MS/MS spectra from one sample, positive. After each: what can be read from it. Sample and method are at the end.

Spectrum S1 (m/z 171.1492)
ABUNDANT (>25%):
89.0710 [C3H9N2O+]; 171.1491 [precursor]
LESS ABUNDANT (5-25%):
79.0544 [C6H7+]; 81.0698 [C6H9+]; 83.0856 [C6H11+]; 88.9526; 97.1012 [C7H13+]; 107.0854 [C8H11+]; 111.0441; 125.0961 [C8H13O+]; 139.0390
LOW ABUNDANCE (<5%):
83.0491 [C5H7O+]; 85.0762 [C4H9N2+]; 93.0699 [C7H9+]; 111.0803 [C7H11O+]; 125.0600; 126.9555; 153.0913
Result: Ion C9H19N2O+, likely [M+H]+ of C9H18N2O; structure open. Confidence 0.88. It comes off at 84 s.
Chance of each structure for C9H18N2O [M+H]+: 0.12 3-Cyclohexyl-1,1-dimethylurea, CN(C)C(=O)NC1CCCCC1; 0.05 1-Cyclohexyl-3-ethylurea, CCNC(=O)NC1CCCCC1; 0.83 something else

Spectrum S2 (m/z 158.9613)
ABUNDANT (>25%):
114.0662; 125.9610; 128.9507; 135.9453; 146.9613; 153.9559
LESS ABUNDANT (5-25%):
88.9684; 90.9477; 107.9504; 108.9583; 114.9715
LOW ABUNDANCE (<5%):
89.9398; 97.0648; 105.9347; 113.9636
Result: Reads as inorganic or metal-containing ion. Confidence 0.80. It comes off at 85 s.

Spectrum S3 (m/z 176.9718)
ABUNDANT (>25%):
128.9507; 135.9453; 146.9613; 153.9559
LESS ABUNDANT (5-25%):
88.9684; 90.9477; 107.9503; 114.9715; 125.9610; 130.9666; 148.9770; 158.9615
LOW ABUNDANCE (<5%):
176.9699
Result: Reads as inorganic or metal-containing ion. Confidence 0.80. It comes off at 85 s.

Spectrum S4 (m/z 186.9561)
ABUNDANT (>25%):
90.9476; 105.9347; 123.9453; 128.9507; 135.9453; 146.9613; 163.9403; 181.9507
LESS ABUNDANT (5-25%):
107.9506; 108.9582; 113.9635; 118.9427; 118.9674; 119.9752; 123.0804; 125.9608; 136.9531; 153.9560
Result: Reads as inorganic or metal-containing ion. Confidence 0.80. It comes off at 85 s.

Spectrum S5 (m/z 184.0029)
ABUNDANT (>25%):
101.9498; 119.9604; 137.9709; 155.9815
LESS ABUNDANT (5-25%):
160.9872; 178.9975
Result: Reads as inorganic or metal-containing ion. Confidence 0.80. It comes off at 90 s.

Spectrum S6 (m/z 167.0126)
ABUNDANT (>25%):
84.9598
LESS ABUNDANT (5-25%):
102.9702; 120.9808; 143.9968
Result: Reads as inorganic or metal-containing ion. Confidence 0.80. It comes off at 90 s.

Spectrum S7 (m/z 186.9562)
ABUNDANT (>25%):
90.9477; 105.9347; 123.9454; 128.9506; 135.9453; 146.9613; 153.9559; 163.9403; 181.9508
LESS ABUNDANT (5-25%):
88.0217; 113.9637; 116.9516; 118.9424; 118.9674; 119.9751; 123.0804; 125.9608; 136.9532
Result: Reads as inorganic or metal-containing ion. Confidence 0.80. It comes off at 90 s.

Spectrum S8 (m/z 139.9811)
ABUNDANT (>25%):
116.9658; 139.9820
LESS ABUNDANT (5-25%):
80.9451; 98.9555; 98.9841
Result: Reads as inorganic or metal-containing ion. Confidence 0.65. It comes off at 90 s.

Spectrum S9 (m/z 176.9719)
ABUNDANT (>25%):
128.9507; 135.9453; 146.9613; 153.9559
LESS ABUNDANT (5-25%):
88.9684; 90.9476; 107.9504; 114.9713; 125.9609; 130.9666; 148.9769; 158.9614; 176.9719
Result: Reads as inorganic or metal-containing ion. Confidence 0.80. It comes off at 91 s.

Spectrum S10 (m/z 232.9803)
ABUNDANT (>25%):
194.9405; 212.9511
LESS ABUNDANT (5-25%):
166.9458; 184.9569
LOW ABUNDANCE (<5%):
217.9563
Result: Reads as inorganic or metal-containing ion. Confidence 0.80. It comes off at 91 s.

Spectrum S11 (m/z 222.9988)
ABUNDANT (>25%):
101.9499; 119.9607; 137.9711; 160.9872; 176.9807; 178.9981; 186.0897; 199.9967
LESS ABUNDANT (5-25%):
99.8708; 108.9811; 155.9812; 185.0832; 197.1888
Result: Reads as inorganic or metal-containing ion. Confidence 0.65. It comes off at 92 s.

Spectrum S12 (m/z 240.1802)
ABUNDANT (>25%):
89.0599 [C4H9O2+]; 133.0860; 195.1229 [C8H19O5+]
LESS ABUNDANT (5-25%):
177.1129 [C8H17O4+]
Result: [M+NH4]+ of C10H22O5, probably 3,6,9,12-Tetraoxatetradecan-1-ol, CCOCCOCCOCCOCCO. Likely class: Organooxygen compounds. Confidence 0.73. It comes off at 93 s.
Chance of each structure for C10H22O5 [M+NH4]+: 0.73 3,6,9,12-Tetraoxatetradecan-1-ol, CCOCCOCCOCCOCCO; 0.27 something else

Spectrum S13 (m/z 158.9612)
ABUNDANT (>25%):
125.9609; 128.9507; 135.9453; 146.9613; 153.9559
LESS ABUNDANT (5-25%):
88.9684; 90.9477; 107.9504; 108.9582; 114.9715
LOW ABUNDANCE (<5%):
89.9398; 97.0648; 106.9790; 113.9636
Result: Reads as inorganic or metal-containing ion. Confidence 0.80. It comes off at 93 s.

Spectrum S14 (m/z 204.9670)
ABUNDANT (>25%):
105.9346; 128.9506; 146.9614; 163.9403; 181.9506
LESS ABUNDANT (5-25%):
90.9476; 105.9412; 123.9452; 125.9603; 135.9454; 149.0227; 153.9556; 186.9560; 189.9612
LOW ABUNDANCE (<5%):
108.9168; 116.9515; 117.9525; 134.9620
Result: Reads as inorganic or metal-containing ion. Confidence 0.80. It comes off at 93 s.

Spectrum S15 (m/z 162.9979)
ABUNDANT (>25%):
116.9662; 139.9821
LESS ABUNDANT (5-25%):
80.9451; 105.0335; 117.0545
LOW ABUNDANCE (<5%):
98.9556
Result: Reads as inorganic or metal-containing ion. Confidence 0.80. It comes off at 93 s.

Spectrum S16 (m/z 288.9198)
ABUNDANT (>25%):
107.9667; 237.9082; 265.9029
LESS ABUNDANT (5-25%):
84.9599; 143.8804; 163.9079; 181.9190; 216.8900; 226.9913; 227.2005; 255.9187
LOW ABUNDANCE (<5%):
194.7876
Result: Reads as inorganic or metal-containing ion. Confidence 0.80. It comes off at 93 s.

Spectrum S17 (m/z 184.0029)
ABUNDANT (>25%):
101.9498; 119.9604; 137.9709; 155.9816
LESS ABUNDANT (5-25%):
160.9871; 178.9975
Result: Reads as inorganic or metal-containing ion. Confidence 0.80. It comes off at 95 s.

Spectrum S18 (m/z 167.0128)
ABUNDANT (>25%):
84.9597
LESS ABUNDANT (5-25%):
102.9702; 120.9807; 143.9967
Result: Reads as inorganic or metal-containing ion. Confidence 0.80. It comes off at 95 s.

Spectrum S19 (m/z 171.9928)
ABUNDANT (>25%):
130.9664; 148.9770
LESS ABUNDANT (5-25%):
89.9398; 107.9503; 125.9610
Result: Reads as inorganic or metal-containing ion. Confidence 0.80. It comes off at 96 s.

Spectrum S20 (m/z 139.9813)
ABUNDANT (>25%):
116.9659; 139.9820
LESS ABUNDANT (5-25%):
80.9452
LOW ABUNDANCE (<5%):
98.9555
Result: Reads as inorganic or metal-containing ion. This scan alone may not settle the call. Confidence 0.65. It comes off at 96 s.

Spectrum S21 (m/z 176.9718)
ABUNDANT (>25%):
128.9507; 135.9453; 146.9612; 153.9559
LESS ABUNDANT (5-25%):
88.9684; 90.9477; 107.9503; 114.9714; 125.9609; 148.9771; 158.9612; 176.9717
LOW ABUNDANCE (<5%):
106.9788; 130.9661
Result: Reads as inorganic or metal-containing ion. Confidence 0.80. It comes off at 97 s.

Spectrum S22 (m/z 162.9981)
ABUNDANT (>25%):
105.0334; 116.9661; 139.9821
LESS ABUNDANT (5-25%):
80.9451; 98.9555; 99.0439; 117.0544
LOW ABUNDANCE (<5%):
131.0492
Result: Reads as inorganic or metal-containing ion. Confidence 0.80. It comes off at 98 s.

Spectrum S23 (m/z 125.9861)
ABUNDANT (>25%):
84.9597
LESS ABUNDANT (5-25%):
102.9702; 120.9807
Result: Reads as calcium adduct ion (CaC3H4NO2+). Confidence 0.65. It comes off at 99 s.

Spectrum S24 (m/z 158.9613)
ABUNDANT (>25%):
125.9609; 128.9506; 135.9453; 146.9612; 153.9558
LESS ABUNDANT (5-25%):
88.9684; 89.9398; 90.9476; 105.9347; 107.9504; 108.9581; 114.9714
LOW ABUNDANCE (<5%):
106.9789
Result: Reads as inorganic or metal-containing ion. Confidence 0.80. It comes off at 99 s.

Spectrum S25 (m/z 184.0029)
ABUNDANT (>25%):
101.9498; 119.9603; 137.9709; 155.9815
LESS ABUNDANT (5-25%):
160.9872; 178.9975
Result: Reads as inorganic or metal-containing ion. Confidence 0.80. It comes off at 100 s.
